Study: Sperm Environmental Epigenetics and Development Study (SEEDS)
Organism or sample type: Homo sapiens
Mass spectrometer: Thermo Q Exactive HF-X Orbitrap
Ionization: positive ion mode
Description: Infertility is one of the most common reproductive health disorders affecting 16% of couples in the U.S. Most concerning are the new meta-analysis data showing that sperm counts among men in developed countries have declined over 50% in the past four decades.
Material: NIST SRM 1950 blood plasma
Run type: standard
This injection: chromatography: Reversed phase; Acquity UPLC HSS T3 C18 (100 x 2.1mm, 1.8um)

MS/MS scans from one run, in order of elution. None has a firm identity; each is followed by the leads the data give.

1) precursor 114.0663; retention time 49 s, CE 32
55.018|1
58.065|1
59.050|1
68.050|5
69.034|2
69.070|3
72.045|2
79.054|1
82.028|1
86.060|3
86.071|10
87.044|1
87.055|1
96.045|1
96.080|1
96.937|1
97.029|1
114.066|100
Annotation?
[M+H]+ of C4H7N3O; probably Creatinine, CN1CC(=O)NC1=N or a near isomer.

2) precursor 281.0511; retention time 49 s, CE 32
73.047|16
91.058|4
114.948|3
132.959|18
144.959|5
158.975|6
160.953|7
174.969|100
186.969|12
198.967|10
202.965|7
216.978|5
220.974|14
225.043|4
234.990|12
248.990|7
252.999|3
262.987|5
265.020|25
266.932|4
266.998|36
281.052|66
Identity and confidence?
Reads as siloxane background ion. Confidence 0.95. The spectrum may be mixed.

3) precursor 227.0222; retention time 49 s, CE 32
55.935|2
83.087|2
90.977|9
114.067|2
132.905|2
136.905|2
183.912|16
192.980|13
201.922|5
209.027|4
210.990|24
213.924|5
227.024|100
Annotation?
Reads as inorganic or metal-containing ion. Confidence 0.80. The spectrum may be mixed.

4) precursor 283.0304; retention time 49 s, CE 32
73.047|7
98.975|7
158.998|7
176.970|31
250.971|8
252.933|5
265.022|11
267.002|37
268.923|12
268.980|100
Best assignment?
Reads as inorganic or metal-containing ion. Confidence 0.80. The spectrum may be mixed.

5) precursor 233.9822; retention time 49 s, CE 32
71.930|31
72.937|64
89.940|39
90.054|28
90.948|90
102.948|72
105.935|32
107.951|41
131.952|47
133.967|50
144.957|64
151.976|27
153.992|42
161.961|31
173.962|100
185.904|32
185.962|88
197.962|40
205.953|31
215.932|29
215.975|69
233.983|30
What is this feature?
Reads as inorganic or metal-containing ion. Confidence 0.80.

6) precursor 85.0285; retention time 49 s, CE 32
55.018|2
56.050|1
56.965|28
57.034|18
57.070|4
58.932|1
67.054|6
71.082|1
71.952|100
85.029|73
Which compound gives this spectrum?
Composition C4H5O2+; not identified further. A better scan would help confirm this. The spectrum may be mixed.

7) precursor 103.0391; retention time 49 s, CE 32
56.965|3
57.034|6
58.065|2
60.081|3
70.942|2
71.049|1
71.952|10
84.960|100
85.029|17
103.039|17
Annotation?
Ion C4H7O3+, likely [M+H]+ of C4H6O3; structure open. Some main peaks are unassigned, so the spectrum may be mixed. The spectrum may be mixed.

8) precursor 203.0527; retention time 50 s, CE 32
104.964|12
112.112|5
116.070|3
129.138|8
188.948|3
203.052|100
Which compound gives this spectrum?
Best ion formula, uncertain: C6H12NaO6+. A better scan would help confirm this.

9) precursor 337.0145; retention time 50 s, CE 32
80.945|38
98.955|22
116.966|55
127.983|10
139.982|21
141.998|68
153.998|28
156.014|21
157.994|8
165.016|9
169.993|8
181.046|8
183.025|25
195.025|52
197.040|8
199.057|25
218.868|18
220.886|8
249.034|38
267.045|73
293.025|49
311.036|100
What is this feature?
Precursor loses CO2 to 293.025. No confident formula. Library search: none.

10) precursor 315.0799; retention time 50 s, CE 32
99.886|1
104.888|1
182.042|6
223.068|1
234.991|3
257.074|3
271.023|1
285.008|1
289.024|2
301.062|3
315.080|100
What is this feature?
[M+Na]+ of C10H16N2O8; best candidate, uncertain: EDTA, O=C(O)CN(CCN(CC(=O)O)CC(=O)O)CC(=O)O.

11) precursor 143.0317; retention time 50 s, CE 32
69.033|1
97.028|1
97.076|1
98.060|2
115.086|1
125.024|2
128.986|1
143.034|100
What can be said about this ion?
Ion C6H7O4+, likely [M+H]+ of C6H6O4; structure open. Confidence 0.84.
Assigned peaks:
  69.033: C4H5O+ (loss of C2H2O3)
  97.028: C5H5O2+ (loss of CH2O2)
  125.024: C6H5O3+ (loss of H2O)
  143.034: C6H7O4+ precursor
Possible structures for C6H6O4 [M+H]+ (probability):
  3-hydroxy-5-(hydroxymethyl)pyran-4-one, O=c1c(O)cocc1CO 0.14
  cis,cis-muconic acid, O=C(O)C=CC=CC(=O)O 0.06
  3-(hydroxymethyl)-4-methylfuran-2,5-dione, CC1=C(CO)C(=O)OC1=O 0.04
  4-hydroxymuconic semialdehyde, O=CC=C(O)C=CC(=O)O 0.04
  none of these 0.72

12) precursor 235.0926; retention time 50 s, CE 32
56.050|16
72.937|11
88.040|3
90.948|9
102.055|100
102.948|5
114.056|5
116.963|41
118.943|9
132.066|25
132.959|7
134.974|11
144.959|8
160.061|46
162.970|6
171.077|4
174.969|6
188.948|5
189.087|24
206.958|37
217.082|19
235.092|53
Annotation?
[M+H]+ of C8H14N2O6; best candidate, uncertain: Ethylenediaminetriacetic acid, O=C(O)CNCCN(CC(=O)O)CC(=O)O. Class: Carboxylic acids and derivatives. Confidence 0.54.
Assigned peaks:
  56.050: C3H6N+
  102.055: C4H8NO2+
  114.056: C5H8NO2+
  132.066: C5H10NO3+
  160.061: C6H10NO4+ (loss of C2H5NO2)
  171.077: C7H11N2O3+ (loss of CH2O2 + H2O)
  189.087: C7H13N2O4+ (loss of CH2O2)
  217.082: C8H13N2O5+ (loss of H2O)
  235.092: C8H15N2O6+ precursor
Possible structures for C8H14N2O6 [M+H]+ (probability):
  Ethylenediaminetriacetic acid, O=C(O)CNCCN(CC(=O)O)CC(=O)O 0.54
  none of these 0.46

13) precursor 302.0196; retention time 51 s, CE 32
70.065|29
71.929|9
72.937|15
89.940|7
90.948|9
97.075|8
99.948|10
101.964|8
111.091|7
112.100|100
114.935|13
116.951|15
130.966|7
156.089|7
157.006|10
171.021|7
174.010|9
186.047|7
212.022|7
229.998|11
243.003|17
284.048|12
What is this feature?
Fragments with one fitting formula: 70.065 C4H8N+. No confident formula. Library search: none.

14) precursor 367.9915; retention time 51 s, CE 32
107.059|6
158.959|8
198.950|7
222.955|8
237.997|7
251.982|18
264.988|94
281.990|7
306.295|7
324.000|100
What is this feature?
Likely iron adduct ion: FeC9H14NO11+. Confidence 0.80.

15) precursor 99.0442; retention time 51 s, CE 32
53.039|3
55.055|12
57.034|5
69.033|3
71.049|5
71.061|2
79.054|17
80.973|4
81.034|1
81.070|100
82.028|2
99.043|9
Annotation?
Ion C5H7O2+, likely [M+H]+ of C5H6O2; structure open. The spectrum may be mixed.
